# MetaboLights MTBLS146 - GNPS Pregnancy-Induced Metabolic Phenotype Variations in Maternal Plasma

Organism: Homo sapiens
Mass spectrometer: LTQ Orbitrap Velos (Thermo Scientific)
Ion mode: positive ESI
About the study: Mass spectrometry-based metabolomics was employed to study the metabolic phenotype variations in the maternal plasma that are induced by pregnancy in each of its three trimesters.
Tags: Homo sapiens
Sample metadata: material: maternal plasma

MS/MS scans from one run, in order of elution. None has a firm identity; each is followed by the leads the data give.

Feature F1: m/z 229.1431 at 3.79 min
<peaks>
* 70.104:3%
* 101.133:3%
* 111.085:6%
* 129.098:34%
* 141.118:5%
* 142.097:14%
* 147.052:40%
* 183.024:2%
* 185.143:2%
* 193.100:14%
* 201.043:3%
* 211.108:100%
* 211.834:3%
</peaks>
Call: Tentative composition C12H21O4+. A better scan would help confirm this. Much of the strong signal is not assigned to this ion.

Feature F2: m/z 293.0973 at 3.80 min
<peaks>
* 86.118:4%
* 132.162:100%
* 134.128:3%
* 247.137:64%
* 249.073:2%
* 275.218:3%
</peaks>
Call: Tentative composition C10H17N2O8+. Another ion of the same compound would help confirm this. Much of the strong signal is not assigned to this ion.

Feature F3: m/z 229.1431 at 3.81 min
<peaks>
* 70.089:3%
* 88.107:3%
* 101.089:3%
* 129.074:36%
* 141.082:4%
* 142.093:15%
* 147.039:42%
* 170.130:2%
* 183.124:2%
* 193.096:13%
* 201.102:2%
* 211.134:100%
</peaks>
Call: Tentative composition C12H21O4+. A better scan would help confirm this. Much of the strong signal is not assigned to this ion.

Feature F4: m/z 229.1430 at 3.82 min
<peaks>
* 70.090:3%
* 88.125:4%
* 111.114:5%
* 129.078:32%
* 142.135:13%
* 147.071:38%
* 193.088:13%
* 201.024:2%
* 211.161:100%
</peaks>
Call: Tentative composition C12H21O4+. A better scan would help confirm this. Much of the strong signal is not assigned to this ion.

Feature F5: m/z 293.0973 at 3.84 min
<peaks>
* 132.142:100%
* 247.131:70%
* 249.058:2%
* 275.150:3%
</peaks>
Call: Tentative composition C10H17N2O8+. Another ion of the same compound would help confirm this. Much of the strong signal is not assigned to this ion.

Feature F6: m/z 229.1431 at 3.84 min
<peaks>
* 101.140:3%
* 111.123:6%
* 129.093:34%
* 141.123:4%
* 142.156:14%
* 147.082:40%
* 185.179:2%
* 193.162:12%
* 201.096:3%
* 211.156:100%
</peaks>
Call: Tentative composition C12H21O4+. A better scan would help confirm this. Much of the strong signal is not assigned to this ion.

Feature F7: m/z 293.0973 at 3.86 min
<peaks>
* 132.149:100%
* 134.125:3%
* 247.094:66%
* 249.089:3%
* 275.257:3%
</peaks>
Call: Tentative composition C10H17N2O8+. Another ion of the same compound would help confirm this. Much of the strong signal is not assigned to this ion.

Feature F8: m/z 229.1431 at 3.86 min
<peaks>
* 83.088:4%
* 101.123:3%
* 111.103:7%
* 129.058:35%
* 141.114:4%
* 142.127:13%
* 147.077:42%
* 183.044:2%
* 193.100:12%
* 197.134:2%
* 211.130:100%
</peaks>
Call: Likely formula C12H20O4 ([M+H]+, ion C12H21O4+). Much of the strong signal is not assigned to this ion.

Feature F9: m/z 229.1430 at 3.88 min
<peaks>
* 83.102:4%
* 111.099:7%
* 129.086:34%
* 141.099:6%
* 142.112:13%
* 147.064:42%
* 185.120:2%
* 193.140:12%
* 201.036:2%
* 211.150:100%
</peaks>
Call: Tentative composition C12H21O4+. A better scan would help confirm this. Much of the strong signal is not assigned to this ion.

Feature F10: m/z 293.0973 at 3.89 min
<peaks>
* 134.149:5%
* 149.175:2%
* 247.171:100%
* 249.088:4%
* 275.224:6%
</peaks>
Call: Tentative composition C10H17N2O8+. Another ion of the same compound would help confirm this. Much of the strong signal is not assigned to this ion.

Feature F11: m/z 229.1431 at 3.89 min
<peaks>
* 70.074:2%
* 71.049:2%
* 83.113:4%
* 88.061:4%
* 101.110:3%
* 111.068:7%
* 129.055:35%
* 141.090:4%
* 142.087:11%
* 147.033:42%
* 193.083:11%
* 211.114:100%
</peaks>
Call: Tentative composition C12H21O4+. A better scan would help confirm this. Much of the strong signal is not assigned to this ion.

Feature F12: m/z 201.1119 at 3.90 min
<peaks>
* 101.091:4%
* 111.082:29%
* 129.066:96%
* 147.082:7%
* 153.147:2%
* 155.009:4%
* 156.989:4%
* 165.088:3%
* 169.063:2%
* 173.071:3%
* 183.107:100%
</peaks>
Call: Tentative composition C10H17O4+. This spectrum alone may not be enough to confirm it. Much of the strong signal is not assigned to this ion.

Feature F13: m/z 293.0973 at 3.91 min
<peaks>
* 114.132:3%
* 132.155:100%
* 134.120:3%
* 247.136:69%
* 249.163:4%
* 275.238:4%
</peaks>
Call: Tentative composition C10H17N2O8+. Another ion of the same compound would help confirm this. Much of the strong signal is not assigned to this ion.

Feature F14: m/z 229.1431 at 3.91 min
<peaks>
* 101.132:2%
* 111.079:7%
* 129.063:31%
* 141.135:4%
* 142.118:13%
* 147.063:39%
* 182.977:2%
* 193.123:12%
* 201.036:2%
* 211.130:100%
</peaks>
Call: Tentative composition C12H21O4+. A better scan would help confirm this.

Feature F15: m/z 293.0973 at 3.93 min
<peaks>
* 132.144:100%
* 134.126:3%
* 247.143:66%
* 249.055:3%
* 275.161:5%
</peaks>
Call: Tentative composition C10H17N2O8+. Another ion of the same compound would help confirm this. Much of the strong signal is not assigned to this ion.

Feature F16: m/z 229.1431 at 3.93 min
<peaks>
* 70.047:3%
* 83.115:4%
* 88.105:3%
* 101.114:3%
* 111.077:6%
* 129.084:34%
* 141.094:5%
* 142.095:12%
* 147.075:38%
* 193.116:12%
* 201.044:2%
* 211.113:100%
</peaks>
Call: Tentative composition C12H21O4+. A better scan would help confirm this. Much of the strong signal is not assigned to this ion.

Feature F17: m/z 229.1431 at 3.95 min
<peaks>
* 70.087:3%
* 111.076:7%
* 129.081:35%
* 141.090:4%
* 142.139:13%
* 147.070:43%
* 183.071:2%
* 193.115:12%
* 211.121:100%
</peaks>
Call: Composition C12H21O4+; not identified further. A better scan would help confirm this. Much of the strong signal is not assigned to this ion.

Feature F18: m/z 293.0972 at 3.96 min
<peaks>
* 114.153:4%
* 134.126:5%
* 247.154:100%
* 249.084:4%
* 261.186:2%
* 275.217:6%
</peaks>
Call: Tentative composition C10H17N2O8+. Another ion of the same compound would help confirm this. Much of the strong signal is not assigned to this ion.

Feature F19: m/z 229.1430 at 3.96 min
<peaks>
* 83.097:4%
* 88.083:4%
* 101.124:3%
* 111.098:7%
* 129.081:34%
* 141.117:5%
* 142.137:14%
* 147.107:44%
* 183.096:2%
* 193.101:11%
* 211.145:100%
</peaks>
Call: Tentative composition C12H21O4+. A better scan would help confirm this. Much of the strong signal is not assigned to this ion.
